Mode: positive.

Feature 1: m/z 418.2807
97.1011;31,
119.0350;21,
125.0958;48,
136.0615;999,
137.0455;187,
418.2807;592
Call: C22H36N5O3+; most likely C22H35N5O3 as [M+H]+. No structure assigned. (p = 0.81). Retention time: 631 s.
Structure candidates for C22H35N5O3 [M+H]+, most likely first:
O=C(O)CCCCCCCCCCCCCCCC(=O)Nc1ncnc2nc[nH]c12 (in silico) (0.16)
CCCCCCCCCCCC(=O)Nc1ncnc2c1ncn2C1CCC(CO)O1 (0.07)
none of these (0.77)
Annotated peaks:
125.0958 C8H13O+
136.0615 C5H6N5+
137.0455 C5H5N4O+
418.2807 C22H36N5O3+ (precursor)

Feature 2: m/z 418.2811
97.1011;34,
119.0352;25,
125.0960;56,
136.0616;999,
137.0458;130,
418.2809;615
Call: C22H36N5O3+; most likely C22H35N5O3 as [M+H]+. No structure assigned. (p = 0.81). Retention time: 633 s.
Structure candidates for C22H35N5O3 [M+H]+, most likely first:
O=C(O)CCCCCCCCCCCCCCCC(=O)Nc1ncnc2nc[nH]c12 (in silico) (0.16)
CCCCCCCCCCCC(=O)Nc1ncnc2c1ncn2C1CCC(CO)O1 (0.07)
none of these (0.77)
Annotated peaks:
125.0960 C8H13O+
136.0616 C5H6N5+
137.0458 C5H5N4O+
418.2809 C22H36N5O3+ (precursor)

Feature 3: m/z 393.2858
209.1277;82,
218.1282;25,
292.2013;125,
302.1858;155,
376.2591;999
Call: [M+NH4]+ of C21H33N3O3; best candidate, uncertain: CC(C)(C)C(=O)Nc1cc(NC(=O)C(C)(C)C)cc(NC(=O)C(C)(C)C)c1. Likely class: Benzene and substituted derivatives. (p = 0.65). Retention time: 633 s.
Structure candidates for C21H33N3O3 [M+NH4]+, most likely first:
CC(C)(C)C(=O)Nc1cc(NC(=O)C(C)(C)C)cc(NC(=O)C(C)(C)C)c1 (0.65)
N-[3,5-bis(2-methylbutanoylamino)phenyl]-2-methylbutanamide, CCC(C)C(=O)Nc1cc(NC(=O)C(C)CC)cc(NC(=O)C(C)CC)c1 (0.05)
none of these (0.30)
Annotated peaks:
209.1277 C11H17N2O2+
292.2013 C16H26N3O2+
302.1858 C19H26O3+•
376.2591 C21H34N3O3+

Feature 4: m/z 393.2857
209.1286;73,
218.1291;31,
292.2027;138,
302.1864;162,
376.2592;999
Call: [M+NH4]+ of C21H33N3O3; best candidate, uncertain: CC(C)(C)C(=O)Nc1cc(NC(=O)C(C)(C)C)cc(NC(=O)C(C)(C)C)c1. Likely class: Benzene and substituted derivatives. (p = 0.65). Retention time: 634 s.
Structure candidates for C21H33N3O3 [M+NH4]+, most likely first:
CC(C)(C)C(=O)Nc1cc(NC(=O)C(C)(C)C)cc(NC(=O)C(C)(C)C)c1 (0.65)
N-[3,5-bis(2-methylbutanoylamino)phenyl]-2-methylbutanamide, CCC(C)C(=O)Nc1cc(NC(=O)C(C)CC)cc(NC(=O)C(C)CC)c1 (0.05)
none of these (0.30)
Annotated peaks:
209.1286 C11H17N2O2+
292.2027 C16H26N3O2+
302.1864 C19H26O3+•
376.2592 C21H34N3O3+

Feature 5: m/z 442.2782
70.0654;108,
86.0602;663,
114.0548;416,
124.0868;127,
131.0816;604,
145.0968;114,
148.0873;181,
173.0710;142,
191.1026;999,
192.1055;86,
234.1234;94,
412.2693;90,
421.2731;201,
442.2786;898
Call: By mass alone: 145.0968 C6H13N2O2+, 114.0548 C5H8NO2+, 86.0602 C4H8NO+, 70.0654 C4H8N+. Retention time: 635 s.

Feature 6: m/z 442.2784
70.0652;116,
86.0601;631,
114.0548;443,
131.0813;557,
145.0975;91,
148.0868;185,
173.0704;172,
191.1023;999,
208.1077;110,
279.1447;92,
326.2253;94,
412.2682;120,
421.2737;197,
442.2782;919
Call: Losses from the precursor: CH2O to 412.2682. By mass alone: 131.0813 C5H11N2O2+, 114.0548 C5H8NO2+, 86.0601 C4H8NO+, 70.0652 C4H8N+. Retention time: 636 s.

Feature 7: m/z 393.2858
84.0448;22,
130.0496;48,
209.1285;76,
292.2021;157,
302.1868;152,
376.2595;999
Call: [M+NH4]+ of C21H33N3O3; best candidate, uncertain: CC(C)(C)C(=O)Nc1cc(NC(=O)C(C)(C)C)cc(NC(=O)C(C)(C)C)c1. Likely class: Benzene and substituted derivatives. (p = 0.64). Retention time: 636 s.
Structure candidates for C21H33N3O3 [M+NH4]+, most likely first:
CC(C)(C)C(=O)Nc1cc(NC(=O)C(C)(C)C)cc(NC(=O)C(C)(C)C)c1 (0.64)
N-[3,5-bis(2-methylbutanoylamino)phenyl]-2-methylbutanamide, CCC(C)C(=O)Nc1cc(NC(=O)C(C)CC)cc(NC(=O)C(C)CC)c1 (0.05)
none of these (0.31)
Annotated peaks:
130.0496 C5H8NO3+
209.1285 C11H17N2O2+
292.2021 C16H26N3O2+
302.1868 C19H26O3+•
376.2595 C21H34N3O3+

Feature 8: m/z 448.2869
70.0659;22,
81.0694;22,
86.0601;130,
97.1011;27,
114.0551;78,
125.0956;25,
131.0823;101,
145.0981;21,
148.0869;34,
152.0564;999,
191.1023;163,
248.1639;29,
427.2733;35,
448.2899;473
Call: By mass alone: 114.0551 C5H8NO2+, 86.0601 C4H8NO+. Retention time: 637 s.

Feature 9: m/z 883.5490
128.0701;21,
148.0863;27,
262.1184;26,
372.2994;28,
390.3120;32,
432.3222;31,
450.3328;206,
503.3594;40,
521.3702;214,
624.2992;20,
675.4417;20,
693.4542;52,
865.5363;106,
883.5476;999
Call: Losses from the precursor: H2O to 865.5363. By mass alone: 148.0863 C8H10N3+. Retention time: 638 s.

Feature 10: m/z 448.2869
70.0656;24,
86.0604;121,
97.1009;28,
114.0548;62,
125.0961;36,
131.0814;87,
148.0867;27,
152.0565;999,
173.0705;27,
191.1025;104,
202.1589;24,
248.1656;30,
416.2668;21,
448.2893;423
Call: By mass alone: 131.0814 C5H11N2O2+, 114.0548 C5H8NO2+, 86.0604 C4H8NO+. Retention time: 638 s.

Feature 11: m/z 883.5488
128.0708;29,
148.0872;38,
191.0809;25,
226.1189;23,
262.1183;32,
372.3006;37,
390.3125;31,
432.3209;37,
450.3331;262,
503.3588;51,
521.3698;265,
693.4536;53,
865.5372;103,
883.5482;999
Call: Losses from the precursor: H2O to 865.5372. Retention time: 640 s.

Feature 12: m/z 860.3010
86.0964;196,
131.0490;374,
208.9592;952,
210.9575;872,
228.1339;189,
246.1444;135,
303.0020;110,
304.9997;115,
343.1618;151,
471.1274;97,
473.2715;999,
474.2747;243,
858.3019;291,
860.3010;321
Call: Ion formula probably C39H53BrN7O10+. The selected precursor is its M+2 isotope peak. (p = 0.54). Retention time: 642 s.

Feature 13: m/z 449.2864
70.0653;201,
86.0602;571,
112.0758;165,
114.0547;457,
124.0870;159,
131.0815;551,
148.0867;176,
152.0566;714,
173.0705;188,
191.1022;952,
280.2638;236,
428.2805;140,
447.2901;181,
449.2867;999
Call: By mass alone: 148.0867 C8H10N3+, 131.0815 C5H11N2O2+, 114.0547 C5H8NO2+, 86.0602 C4H8NO+, 70.0653 C4H8N+. Retention time: 658 s.

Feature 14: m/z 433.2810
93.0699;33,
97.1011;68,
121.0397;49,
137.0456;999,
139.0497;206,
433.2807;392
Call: By mass alone: 139.0497 C6H7N2O2+, 97.1011 C7H13+. Candidate ion formulas, none certain: C23H37N4O4+ (100% of fragment height). Retention time: 660 s.

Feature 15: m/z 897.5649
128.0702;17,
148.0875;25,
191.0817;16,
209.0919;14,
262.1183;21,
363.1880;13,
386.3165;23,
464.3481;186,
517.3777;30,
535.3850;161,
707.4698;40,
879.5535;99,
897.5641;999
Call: C43H77N8O12+; most likely C43H76N8O12 as [M+H]+. No structure assigned. (p = 0.75). Retention time: 664 s.
Structure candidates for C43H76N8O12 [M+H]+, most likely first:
CCCCCCCCCCCCCCCC(=O)NC(Cc1cnc[nH]1)C(O)CC(O)CC(=O)NC(C)C(=O)NC(CCCN(O)C(C)=O)C(=O)NC(CCCN(O)C(C)=O)C(=O)O (in silico) (0.12)
none of these (0.88)
Annotated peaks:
128.0702 C6H10NO2+
148.0875 C8H10N3+
191.0817 C10H11N2O2+
209.0919 C10H13N2O3+
262.1183 C13H16N3O3+
386.3165 C24H40N3O+
517.3777 C29H49N4O4+
879.5535 C43H75N8O11+
897.5641 C43H77N8O12+ (precursor)

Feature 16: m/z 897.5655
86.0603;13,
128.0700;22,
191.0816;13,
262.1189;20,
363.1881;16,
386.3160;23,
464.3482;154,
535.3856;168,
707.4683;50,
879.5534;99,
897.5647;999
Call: C43H77N8O12+; most likely C43H76N8O12 as [M+H]+. No structure assigned. A better scan would help confirm this. (p = 0.71). Retention time: 666 s.
Annotated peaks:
86.0603 C4H8NO+
128.0700 C6H10NO2+
191.0816 C10H11N2O2+
262.1189 C13H16N3O3+
386.3160 C24H40N3O+
879.5534 C43H75N8O11+
897.5647 C43H77N8O12+ (precursor)

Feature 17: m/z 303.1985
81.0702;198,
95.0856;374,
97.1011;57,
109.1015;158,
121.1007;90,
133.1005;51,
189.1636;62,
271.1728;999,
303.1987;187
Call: Losses from the precursor: CH4O to 271.1728. Candidate ion formulas, none certain: C16H31O3S+ (100% of fragment height). Assuming C16H31O3S+: fragment formulas: 271.1728 C15H27O2S+, 189.1636 C14H21+, 133.1005 C10H13+, 121.1007 C9H13+, 109.1015 C8H13+, 97.1011 C7H13+, 95.0856 C7H11+, 81.0702 C6H9+. Retention time: 676 s.

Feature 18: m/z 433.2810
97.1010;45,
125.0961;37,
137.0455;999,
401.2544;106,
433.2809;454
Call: Losses from the precursor: CH4O to 401.2544. Candidate ion formulas, none certain: C23H37N4O4+ (100% of fragment height). Retention time: 686 s.

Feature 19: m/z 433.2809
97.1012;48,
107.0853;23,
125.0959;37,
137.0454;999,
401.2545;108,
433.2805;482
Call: Losses from the precursor: CH4O to 401.2545. Candidate ion formulas, none certain: C23H37N4O4+ (100% of fragment height). Retention time: 687 s.

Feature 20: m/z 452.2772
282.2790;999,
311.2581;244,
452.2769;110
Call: C21H43NO7P+; most likely C21H42NO7P as [M+H]+. No structure assigned. (p = 0.81). Retention time: 708 s.
Annotated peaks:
282.2790 C18H36NO+
311.2581 C19H35O3+
452.2769 C21H43NO7P+ (precursor)

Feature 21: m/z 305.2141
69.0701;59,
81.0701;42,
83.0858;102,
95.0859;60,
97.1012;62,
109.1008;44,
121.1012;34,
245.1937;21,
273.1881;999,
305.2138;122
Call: Losses from the precursor: CH4O to 273.1881. Candidate ion formulas, none certain: C16H33O3S+ (100% of fragment height). Top candidate: [M+H]+ of C16H32O3S. Assuming C16H33O3S+: fragments: 273.1881 C15H29O2S+, 109.1008 C8H13+, 97.1012 C7H13+, 95.0859 C7H11+, 83.0858 C6H11+, 81.0701 C6H9+, 69.0701 C5H9+. Retention time: 728 s.

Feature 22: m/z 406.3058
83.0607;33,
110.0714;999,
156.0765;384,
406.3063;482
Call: C23H40N3O3+; most likely C23H39N3O3 as [M+H]+. No structure assigned. Likely class: Carboxylic acids and derivatives. (p = 0.99). Retention time: 729 s.
Annotated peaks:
110.0714 C5H8N3+
156.0765 C6H10N3O2+
406.3063 C23H40N3O3+ (precursor)

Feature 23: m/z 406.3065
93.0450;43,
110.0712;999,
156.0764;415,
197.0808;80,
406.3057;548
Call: C23H40N3O3+; most likely C23H39N3O3 as [M+H]+. No structure assigned. Likely class: Carboxylic acids and derivatives. (p = 0.99). Retention time: 733 s.
Annotated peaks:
93.0450 C5H5N2+
110.0712 C5H8N3+
156.0764 C6H10N3O2+
406.3057 C23H40N3O3+ (precursor)

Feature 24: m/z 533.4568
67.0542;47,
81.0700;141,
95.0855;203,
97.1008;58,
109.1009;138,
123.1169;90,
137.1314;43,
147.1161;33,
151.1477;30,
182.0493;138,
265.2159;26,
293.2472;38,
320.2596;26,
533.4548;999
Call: Candidate ion formulas, none certain: C34H61O4+ (79% of fragment height). Top candidate: [M+H]+ of C34H60O4. Assuming C34H61O4+: fragments: 293.2472 C19H33O2+, 265.2159 C17H29O2+, 151.1477 C11H19+, 147.1161 C11H15+, 137.1314 C10H17+, 123.1169 C9H15+, 109.1009 C8H13+, 97.1008 C7H13+, 95.0855 C7H11+, 81.0700 C6H9+, 67.0542 C5H7+. Retention time: 752 s.

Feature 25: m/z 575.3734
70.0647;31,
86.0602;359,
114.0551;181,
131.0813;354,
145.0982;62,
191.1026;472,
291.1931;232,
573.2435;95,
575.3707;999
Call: By mass alone: 131.0813 C5H11N2O2+, 114.0551 C5H8NO2+, 86.0602 C4H8NO+, 70.0647 C4H8N+. Candidate ion formulas, none certain: C29H55N2O7S+ (91% of fragment height). Retention time: 755 s.

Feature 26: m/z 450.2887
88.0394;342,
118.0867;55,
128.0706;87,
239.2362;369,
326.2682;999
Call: Ion formula probably C22H44NO6S+. (p = 0.70). Retention time: 761 s.
Annotated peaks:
88.0394 C3H6NO2+
118.0867 C5H12NO2+
128.0706 C6H10NO2+
239.2362 C16H31O+
326.2682 C19H36NO3+

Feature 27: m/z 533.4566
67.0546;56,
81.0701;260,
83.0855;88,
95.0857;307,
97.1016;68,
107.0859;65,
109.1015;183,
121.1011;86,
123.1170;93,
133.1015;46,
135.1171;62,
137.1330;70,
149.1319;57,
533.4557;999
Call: Ion formula probably C34H61O4+. (p = 0.58). Retention time: 769 s.
Annotated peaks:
67.0546 C5H7+
81.0701 C6H9+
83.0855 C6H11+
95.0857 C7H11+
97.1016 C7H13+
107.0859 C8H11+
109.1015 C8H13+
121.1011 C9H13+
123.1170 C9H15+
133.1015 C10H13+
135.1171 C10H15+
137.1330 C10H17+
149.1319 C11H17+
533.4557 C34H61O4+ (precursor)

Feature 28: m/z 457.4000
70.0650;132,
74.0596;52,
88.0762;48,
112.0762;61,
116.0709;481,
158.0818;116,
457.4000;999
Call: Candidate ion formulas, none certain: C26H53N2O4+ (100% of fragment height). Top candidate: [M+H]+ of C26H52N2O4. Assuming C26H53N2O4+: peaks explained: 158.0818 C7H12NO3+, 116.0709 C5H10NO2+, 112.0762 C6H10NO+, 88.0762 C4H10NO+, 74.0596 C3H8NO+, 70.0650 C4H8N+. Retention time: 769 s.

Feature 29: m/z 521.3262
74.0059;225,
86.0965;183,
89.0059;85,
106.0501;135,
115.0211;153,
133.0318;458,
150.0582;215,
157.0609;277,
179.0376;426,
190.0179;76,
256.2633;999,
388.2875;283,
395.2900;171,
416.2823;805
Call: C25H49N2O7S+; most likely C25H48N2O7S as [M+H]+. No structure assigned. (p = 0.87). Retention time: 775 s.
Structure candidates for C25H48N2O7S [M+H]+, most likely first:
CCCCCCCCCCCCCCCC(=O)NC(CSCC(O)CO)C(=O)NC(CO)C(=O)O (0.48)
CCCCCCCCCCCCCCCC(=O)OC(CO)CSCC(N)C(=O)NC(CO)C(=O)O (0.07)
CCCCCCCCCCCCCCCC(=O)OCC(O)CSCC(N)C(=O)NC(CO)C(=O)O (0.06)
none of these (0.39)
Annotated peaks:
74.0059 C2H4NS+
86.0965 C5H12N+
89.0059 C3H5OS+
106.0501 C3H8NO3+
115.0211 C5H7OS+
133.0318 C5H9O2S+
150.0582 C5H12NO2S+
157.0609 C6H9N2O3+
179.0376 C6H11O4S+
190.0179 C6H8NO4S+
256.2633 C16H34NO+
388.2875 C21H42NO3S+
395.2900 C22H39N2O4+
416.2823 C22H42NO4S+

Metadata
Organism or sample type: Pseudoalteromonas
Mass spectrometer: impact II
Study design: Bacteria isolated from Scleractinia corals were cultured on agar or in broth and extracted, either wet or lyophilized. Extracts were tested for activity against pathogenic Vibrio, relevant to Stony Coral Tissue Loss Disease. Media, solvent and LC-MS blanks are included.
Medium: agar
Extract: Wet
Strain: DL2-H1
Project: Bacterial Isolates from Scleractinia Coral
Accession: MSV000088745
